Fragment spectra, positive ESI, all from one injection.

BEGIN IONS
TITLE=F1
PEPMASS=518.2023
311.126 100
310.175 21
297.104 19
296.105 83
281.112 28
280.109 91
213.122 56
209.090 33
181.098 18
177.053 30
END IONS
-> Formula: undetermined. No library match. Observed at 2.9 min.

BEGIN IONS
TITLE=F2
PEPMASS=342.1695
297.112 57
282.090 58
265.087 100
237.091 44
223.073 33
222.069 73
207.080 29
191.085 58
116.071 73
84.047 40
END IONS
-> Composition C20H24NO4+; not identified further. Observed at 3.4 min.

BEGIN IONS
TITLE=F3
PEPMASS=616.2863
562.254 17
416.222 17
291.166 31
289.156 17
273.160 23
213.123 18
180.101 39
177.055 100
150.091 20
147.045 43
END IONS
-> Precursor loses 3 H2O to 562.254. Low-mass fragments fit 150.091 C9H12NO+. Formula: undetermined. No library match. Observed at 3.5 min.

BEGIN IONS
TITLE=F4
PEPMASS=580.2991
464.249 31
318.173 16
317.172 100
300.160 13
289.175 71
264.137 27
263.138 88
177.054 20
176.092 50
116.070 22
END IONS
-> Formula: undetermined. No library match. Observed at 3.7 min.

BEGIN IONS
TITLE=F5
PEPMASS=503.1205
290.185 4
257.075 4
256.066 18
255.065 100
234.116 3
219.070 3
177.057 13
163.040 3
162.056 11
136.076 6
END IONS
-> [M+H]+ of C24H22O12; a weak lead is Malonyldaidzin, O=C(O)CC(=O)OCC1OC(Oc2ccc3c(=O)c(-c4ccc(O)cc4)coc3c2)C(O)C(O)C1O or something close to it. A better scan would help confirm this. Observed at 3.8 min.
Peak assignments: 255.065 C15H11O4+
Structure candidates for C24H22O12 [M+H]+, most likely first: O=C(O)CC(=O)OCC1OC(Oc2cc(O)c3c(=O)c(-c4ccccc4)coc3c2)C(O)C(O)C1O, p=0.12; O=C(O)CC(=O)OC1C(Oc2ccc3c(=O)c(-c4ccc(O)cc4)coc3c2)OC(CO)C(O)C1O, p=0.05; Malonyldaidzin, O=C(O)CC(=O)OCC1OC(Oc2ccc3c(=O)c(-c4ccc(O)cc4)coc3c2)C(O)C(O)C1O, p=0.05; not listed, p=0.78

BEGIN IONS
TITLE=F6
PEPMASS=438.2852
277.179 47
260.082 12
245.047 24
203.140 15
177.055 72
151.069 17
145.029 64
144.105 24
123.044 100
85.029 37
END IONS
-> Best ion formula, uncertain: C24H40NO6+. Observed at 4.8 min.
Peak assignments: 277.179 C17H25O3+; 177.055 C10H9O3+; 123.044 C7H7O2+

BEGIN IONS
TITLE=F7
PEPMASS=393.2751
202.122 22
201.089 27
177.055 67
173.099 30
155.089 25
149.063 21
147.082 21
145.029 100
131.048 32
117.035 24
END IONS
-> Formula: undetermined. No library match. Observed at 4.9 min.

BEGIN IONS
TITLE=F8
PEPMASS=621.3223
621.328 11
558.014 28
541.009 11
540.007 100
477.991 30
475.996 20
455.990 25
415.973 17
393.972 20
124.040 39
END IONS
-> Ion C29H45N6O9+, likely [M+H]+ of C29H44N6O9; structure open. Some main peaks are unassigned, so the spectrum may be mixed. Observed at 4.9 min.

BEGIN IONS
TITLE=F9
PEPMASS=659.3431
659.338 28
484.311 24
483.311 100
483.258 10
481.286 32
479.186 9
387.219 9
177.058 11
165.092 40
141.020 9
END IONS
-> Best ion formula, uncertain: C34H52NaO11+. A better scan would help confirm this. Observed at 5.6 min.

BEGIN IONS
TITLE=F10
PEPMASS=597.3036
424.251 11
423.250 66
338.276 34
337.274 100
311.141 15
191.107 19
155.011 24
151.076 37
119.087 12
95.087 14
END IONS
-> Tentatively the lipid LPI 18:2 (C27H49O12P, [M+H]+). Observed at 6.1 min.
Peak assignments: 423.250 C20H40O7P+; 337.274 C21H37O3+; 311.141 C16H24O4P+; 191.107 C12H15O2+; 155.011 C3H8O5P+

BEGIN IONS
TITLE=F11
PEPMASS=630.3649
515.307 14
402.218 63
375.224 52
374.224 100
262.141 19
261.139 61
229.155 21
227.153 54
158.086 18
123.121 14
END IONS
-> Formula: undetermined. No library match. Observed at 6.1 min.

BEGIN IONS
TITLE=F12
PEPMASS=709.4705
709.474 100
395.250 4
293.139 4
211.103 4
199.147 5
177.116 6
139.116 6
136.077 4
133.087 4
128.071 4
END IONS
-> Best ion formula, uncertain: C34H70NaO13+. Another ion of the same compound would help confirm this. Observed at 6.6 min.

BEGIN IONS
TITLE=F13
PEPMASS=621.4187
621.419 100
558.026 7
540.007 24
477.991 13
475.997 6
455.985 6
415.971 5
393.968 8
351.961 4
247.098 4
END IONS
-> Composition C30H62NaO11+; not identified further. Another ion of the same compound would help confirm this. Observed at 6.6 min.

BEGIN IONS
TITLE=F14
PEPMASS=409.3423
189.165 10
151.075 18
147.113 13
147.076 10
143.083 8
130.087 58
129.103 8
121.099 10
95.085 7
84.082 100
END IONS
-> Low-mass fragments fit 147.113 C6H15N2O2+, 147.076 C5H11N2O3+, 130.087 C6H12NO2+. Formula: undetermined. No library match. Observed at 6.7 min.

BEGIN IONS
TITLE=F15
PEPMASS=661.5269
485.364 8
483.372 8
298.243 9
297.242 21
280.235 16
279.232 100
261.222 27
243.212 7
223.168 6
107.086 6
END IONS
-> Formula: undetermined. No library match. Observed at 6.8 min.

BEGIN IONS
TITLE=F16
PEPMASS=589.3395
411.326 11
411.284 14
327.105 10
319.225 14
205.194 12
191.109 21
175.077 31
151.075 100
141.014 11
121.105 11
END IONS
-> Formula: undetermined. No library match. Observed at 6.8 min.

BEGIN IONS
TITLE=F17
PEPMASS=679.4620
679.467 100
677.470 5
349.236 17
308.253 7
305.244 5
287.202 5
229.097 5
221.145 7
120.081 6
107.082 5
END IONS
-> Low-mass fragments fit 120.081 C8H10N+. Formula: undetermined. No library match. Observed at 7.0 min.

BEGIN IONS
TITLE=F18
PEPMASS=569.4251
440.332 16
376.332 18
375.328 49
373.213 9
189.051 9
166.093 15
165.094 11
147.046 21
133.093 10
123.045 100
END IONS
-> Best ion formula, uncertain: C29H61O10+. Another ion of the same compound would help confirm this. Observed at 7.0 min.

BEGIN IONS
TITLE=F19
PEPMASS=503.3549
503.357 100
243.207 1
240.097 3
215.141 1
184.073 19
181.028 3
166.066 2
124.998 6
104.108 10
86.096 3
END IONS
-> Low-mass fragments fit 86.096 C5H12N+. Formula: undetermined. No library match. Observed at 7.0 min.

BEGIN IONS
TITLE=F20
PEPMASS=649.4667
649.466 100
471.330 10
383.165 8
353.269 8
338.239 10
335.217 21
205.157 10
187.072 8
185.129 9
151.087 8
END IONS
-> Low-mass fragments fit 151.087 C8H11N2O+. Formula: undetermined. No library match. Observed at 7.2 min.

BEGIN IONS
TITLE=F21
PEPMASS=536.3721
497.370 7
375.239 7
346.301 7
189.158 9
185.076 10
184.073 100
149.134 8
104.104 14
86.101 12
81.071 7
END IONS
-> Ion C27H55NO7P+, likely [M+H]+ of C27H54NO7P; structure open. Likely class: Glycerophospholipids. Observed at 7.2 min.
Peak assignments: 184.073 C5H15NO4P+

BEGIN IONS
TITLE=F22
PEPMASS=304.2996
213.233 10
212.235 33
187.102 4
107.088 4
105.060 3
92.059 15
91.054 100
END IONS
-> Benzododecinium, CCCCCCCCCCCC[N+](C)(C)Cc1ccccc1 or a close isomer (C21H38N, [M]+). Likely class: Benzene and substituted derivatives. A better scan would help confirm this. Observed at 7.5 min.
Peak assignments: 91.054 C7H7+
Structure candidates for C21H38N [M]+, most likely first: Benzododecinium, CCCCCCCCCCCC[N+](C)(C)Cc1ccccc1, p=0.90; not listed, p=0.10

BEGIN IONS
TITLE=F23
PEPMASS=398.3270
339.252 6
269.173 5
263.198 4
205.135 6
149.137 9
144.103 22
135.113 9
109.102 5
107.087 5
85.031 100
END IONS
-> Composition C23H44NO4+; not identified further. A better scan would help confirm this. Some main peaks are unassigned, so the spectrum may be mixed. Observed at 7.6 min.

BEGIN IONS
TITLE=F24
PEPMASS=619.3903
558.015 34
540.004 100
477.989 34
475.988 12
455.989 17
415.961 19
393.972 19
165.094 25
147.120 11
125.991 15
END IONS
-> Formula: undetermined. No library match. Observed at 7.6 min.

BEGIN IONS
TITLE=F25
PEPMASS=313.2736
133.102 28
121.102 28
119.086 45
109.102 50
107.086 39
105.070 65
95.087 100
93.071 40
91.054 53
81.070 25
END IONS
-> Ion C19H37O3+, likely [M+H]+ of C19H36O3; structure open. A better scan would help confirm this. Observed at 7.9 min.
Peak assignments: 121.102 C9H13+; 119.086 C9H11+; 109.102 C8H13+; 107.086 C8H11+; 105.070 C8H9+; 91.054 C7H7+; 81.070 C6H9+

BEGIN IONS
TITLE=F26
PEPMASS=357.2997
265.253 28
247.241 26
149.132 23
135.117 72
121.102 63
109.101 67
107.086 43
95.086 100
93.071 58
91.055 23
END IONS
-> Ion C21H41O4+, likely [M+H]+ of C21H40O4; structure open. Likely class: Glycerolipids. A better scan would help confirm this. Observed at 8.2 min.
Peak assignments: 265.253 C18H33O+; 247.241 C18H31+; 149.132 C11H17+; 135.117 C10H15+; 121.102 C9H13+; 109.101 C8H13+; 107.086 C8H11+; 95.086 C7H11+; 91.055 C7H7+

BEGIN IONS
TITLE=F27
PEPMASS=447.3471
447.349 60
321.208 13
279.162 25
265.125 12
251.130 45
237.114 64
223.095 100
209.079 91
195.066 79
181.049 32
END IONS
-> Formula: undetermined. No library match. Observed at 8.5 min.

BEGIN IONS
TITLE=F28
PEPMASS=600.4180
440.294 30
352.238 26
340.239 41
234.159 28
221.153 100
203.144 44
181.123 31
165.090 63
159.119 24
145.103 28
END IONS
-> Formula: undetermined. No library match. Observed at 8.8 min.

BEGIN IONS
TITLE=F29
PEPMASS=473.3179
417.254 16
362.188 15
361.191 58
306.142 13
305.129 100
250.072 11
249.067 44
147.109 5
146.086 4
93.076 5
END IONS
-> Ion C29H46O3P+, likely [M+H]+ of C29H45O3P; structure open. Observed at 9.5 min.
Peak assignments: 417.254 C25H38O3P+; 361.191 C21H30O3P+; 305.129 C17H22O3P+; 249.067 C13H14O3P+
Structure candidates for C29H45O3P [M+H]+, most likely first: CC(C)(C)c1ccc(OP(C)(=O)Oc2ccc(C(C)(C)C)cc2C(C)(C)C)c(C(C)(C)C)c1, p=0.25; bis(2,4-ditert-butylphenyl) methyl phosphite, COP(Oc1ccc(C(C)(C)C)cc1C(C)(C)C)Oc1ccc(C(C)(C)C)cc1C(C)(C)C, p=0.14; Cc1cc(C(C)(C)C)c(OP(O)Oc2ccc(C(C)(C)C)cc2C(C)(C)C)c(C(C)(C)C)c1, p=0.11; not listed, p=0.50

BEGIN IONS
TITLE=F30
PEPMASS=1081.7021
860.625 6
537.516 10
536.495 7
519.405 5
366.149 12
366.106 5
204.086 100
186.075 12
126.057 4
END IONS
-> [M+H]+ of C54H100N2O19; a weak lead is GA2 t18:0/16:1, CCCCCCCCCC=CCCCCC(=O)NC(COC1OC(CO)C(OC2OC(CO)C(OC3OC(CO)C(O)C(O)C3NC(C)=O)C(O)C2O)C(O)C1O)C(O)C(O)CCCCCCCCCCCCCC or something close to it. A better scan would help confirm this. Observed at 9.6 min.
Peak assignments: 519.405 C32H55O5+; 366.149 C25H20NO2+; 204.086 C8H14NO5+; 186.075 C8H12NO4+

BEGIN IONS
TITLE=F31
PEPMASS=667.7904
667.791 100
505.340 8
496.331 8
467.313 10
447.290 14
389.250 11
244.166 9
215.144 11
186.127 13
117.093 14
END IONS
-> Formula: undetermined. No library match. Observed at 11.8 min.

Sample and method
Organism or sample type: Mus musculus
MS platform: maXis
Preparation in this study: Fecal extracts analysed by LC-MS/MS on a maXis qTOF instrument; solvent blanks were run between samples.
Method: maXis qTOF, LC-MS/MS
Material: feces
Time: week 1
Treatment: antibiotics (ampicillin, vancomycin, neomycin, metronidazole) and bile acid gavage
Project: Antibiotic Mice Gavage Fecal Longitudinal Study
